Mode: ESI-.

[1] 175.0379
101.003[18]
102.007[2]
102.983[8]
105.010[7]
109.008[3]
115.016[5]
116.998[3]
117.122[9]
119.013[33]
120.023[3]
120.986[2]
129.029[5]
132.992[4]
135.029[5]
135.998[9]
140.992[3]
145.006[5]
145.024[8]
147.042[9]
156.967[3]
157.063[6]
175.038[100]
Best ion formula, uncertain: C10H7O3-. This scan alone may not settle the call. Retention 129 s. Collision energy 12.

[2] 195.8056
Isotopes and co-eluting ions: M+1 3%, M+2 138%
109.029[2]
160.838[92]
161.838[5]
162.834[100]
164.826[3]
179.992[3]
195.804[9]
Reads as inorganic or metal-containing ion. (p = 0.80). Retention 154 s. Collision energy 13.2.

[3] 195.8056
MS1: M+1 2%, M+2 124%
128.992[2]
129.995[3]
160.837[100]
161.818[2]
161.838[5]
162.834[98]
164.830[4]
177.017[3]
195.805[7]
Reads as inorganic or metal-containing ion. (p = 0.80). Retention 176 s. Collision energy 13.2.

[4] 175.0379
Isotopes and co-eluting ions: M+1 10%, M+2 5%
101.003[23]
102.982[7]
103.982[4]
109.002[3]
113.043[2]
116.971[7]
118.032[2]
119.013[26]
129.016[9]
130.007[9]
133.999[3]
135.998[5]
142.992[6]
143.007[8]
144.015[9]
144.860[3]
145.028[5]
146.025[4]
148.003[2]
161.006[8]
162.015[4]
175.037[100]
Best ion formula, uncertain: C10H7O3-. This scan alone may not settle the call. Retention 224 s. Collision energy 12.

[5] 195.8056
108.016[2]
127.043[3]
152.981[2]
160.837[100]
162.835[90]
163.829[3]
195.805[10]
Reads as inorganic or metal-containing ion. (p = 0.80). Retention 237 s. Collision energy 13.2.

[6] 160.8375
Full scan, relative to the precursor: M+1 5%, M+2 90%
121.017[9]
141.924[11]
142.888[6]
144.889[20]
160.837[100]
Reads as inorganic or metal-containing ion. This scan alone may not settle the call. (p = 0.78). Retention 237 s. Collision energy 10.4.

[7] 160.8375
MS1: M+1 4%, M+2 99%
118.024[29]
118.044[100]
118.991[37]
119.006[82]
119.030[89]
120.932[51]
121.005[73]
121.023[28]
Reads as inorganic or metal-containing ion. This scan alone may not settle the call. (p = 0.76). Retention 259 s. Collision energy 10.4.

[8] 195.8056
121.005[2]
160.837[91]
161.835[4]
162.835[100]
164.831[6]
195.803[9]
Reads as inorganic or metal-containing ion. (p = 0.80). Retention 298 s. Collision energy 13.2.

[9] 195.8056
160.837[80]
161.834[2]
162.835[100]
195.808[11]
Reads as inorganic or metal-containing ion. (p = 0.80). Retention 319 s. Collision energy 13.2.

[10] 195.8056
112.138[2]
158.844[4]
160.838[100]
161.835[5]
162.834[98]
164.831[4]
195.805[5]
Reads as inorganic or metal-containing ion. (p = 0.80). Retention 366 s. Collision energy 13.2.

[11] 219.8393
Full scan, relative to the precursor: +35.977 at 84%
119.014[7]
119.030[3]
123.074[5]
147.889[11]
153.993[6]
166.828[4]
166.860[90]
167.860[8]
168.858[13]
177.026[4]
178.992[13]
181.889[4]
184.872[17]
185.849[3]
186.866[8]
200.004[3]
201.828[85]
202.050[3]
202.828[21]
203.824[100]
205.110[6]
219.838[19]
Reads as inorganic or metal-containing ion. (p = 0.80). Retention 381 s. Collision energy 15.

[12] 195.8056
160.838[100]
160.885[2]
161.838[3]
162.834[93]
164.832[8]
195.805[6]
Reads as inorganic or metal-containing ion. (p = 0.80). Retention 387 s. Collision energy 13.2.

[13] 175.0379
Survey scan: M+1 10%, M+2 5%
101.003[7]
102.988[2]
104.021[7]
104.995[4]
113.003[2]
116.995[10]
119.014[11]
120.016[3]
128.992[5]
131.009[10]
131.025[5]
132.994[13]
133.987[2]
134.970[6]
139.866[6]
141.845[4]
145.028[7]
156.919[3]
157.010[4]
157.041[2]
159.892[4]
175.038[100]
Best ion formula, uncertain: C10H7O3-. This scan alone may not settle the call. Retention 394 s. Collision energy 12.

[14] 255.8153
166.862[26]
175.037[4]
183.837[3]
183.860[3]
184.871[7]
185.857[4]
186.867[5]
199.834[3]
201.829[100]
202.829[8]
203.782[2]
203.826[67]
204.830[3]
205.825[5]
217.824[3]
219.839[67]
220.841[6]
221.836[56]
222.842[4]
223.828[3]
Reads as inorganic or metal-containing ion. (p = 0.80). Retention 402 s. Collision energy 18.

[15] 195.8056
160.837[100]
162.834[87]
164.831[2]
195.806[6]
Reads as inorganic or metal-containing ion. (p = 0.80). Retention 422 s. Collision energy 13.2.

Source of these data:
Organism: Homo sapiens
Acquired on: Agilent 6550 QTOF
Sample: method: HILIC negative mode; material: follicular fluid; sample source: Follicular fluid; fertility status: Control
Dataset: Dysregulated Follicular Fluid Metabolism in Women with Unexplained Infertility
